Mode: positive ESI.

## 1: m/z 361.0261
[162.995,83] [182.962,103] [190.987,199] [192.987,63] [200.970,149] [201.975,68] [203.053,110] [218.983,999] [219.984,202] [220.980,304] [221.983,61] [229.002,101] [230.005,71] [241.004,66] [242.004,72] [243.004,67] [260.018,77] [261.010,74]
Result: Reads as inorganic or metal-containing ion. RT 0.2 min.

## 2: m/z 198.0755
[111.031,251] [124.036,71] [124.078,59] [C7H10NO+ (loss of C2H2O3)] [125.045,79] [126.055,999] [C6H8NO2+ (loss of C3H4O2)] [127.060,94] [137.058,57] [C8H9O2+ (loss of CH3NO2)] [138.048,41] [152.071,157] [C8H10NO2+ (loss of CH2O2)] [198.075,381] [C9H12NO4+ (precursor)]
Result: Ion formula probably C9H12NO4+. RT 0.4 min.

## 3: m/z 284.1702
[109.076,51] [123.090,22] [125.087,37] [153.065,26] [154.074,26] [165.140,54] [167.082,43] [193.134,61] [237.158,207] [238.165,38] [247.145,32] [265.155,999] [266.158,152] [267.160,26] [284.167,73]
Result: Candidate ion formulas, none certain: C11H26NO7+ 0.53. The first would be C11H25NO7 as [M+H]+. RT 2.6 min.

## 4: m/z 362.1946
[89.061,136] [105.034,902] [C7H5O+] [147.044,145] [C9H7O2+] [149.024,250] [C8H5O3+] [163.076,999] [C10H11O2+ (loss of C10H17NO3)] [164.080,145] [183.080,147] [C13H11O+ (loss of C7H17NO4)] [207.048,162] [215.024,205] [245.074,234] [251.079,170] [263.077,211] [277.102,188] [337.671,136] [359.181,152] [359.694,159] [360.190,186] [362.193,754]
Result: Ion formula probably C20H28NO5+. Another ion of the same compound would help confirm this. RT 3.6 min.

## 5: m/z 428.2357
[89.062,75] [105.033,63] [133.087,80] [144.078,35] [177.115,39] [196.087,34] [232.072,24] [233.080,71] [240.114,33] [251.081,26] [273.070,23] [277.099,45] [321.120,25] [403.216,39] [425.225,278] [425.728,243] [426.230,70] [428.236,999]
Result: Ion formula probably C23H35NNaO5+. Another ion of the same compound would help confirm this. RT 3.7 min.

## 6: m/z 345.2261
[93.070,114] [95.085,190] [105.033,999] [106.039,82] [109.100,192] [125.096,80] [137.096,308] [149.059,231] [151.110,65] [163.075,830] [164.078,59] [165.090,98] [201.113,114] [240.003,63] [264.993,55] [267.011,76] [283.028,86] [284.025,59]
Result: Candidate ion formulas, none certain: C18H33O6+ 0.65; C16H34NaO6+ 0.09. The first would be C18H32O6 as [M+H]+. Assuming C18H33O6+: peaks explained: 201.113 C10H17O4+, 165.090 C10H13O2+, 163.075 C10H11O2+, 151.110 C10H15O+, 149.059 C9H9O2+, 137.096 C9H13O+, 125.096 C8H13O+, 109.100 C8H13+, 105.033 C7H5O+, 95.085 C7H11+, 93.070 C7H9+. RT 6.0 min.

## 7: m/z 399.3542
[105.030,41] [C2H5N2O3+] [215.021,72] [296.292,999] [C19H38NO+ (loss of C4H9NO2)] [297.294,227] [329.199,64] [347.205,45]
Result: Tentatively pendecamaine, CCCCCCCCCCCCCCCC(=O)NCCC[N+](C)(C)CC(=O)[O-] or a related isomer (C23H46N2O3, [M+H]+). A better scan would help confirm this. RT 6.5 min.
Ranked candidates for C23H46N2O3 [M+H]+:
  pendecamaine, CCCCCCCCCCCCCCCC(=O)NCCC[N+](C)(C)CC(=O)[O-] (64%)
  other (36%)

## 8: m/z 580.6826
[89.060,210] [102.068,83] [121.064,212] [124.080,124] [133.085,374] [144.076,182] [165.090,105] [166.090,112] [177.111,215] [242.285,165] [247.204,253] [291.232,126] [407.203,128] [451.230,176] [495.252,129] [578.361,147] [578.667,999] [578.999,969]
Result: Low-mass fragments fit 89.060 C4H9O2+. RT 6.9 min.

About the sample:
Source: Homo sapiens
Mass spectrometer: maXis
Preparation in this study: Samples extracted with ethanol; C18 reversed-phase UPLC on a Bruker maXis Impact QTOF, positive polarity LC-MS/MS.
Method: C18 RP-UPLC maXis Impact positive mode
Material: skin swab
Clinical group: healthy late preterm infant
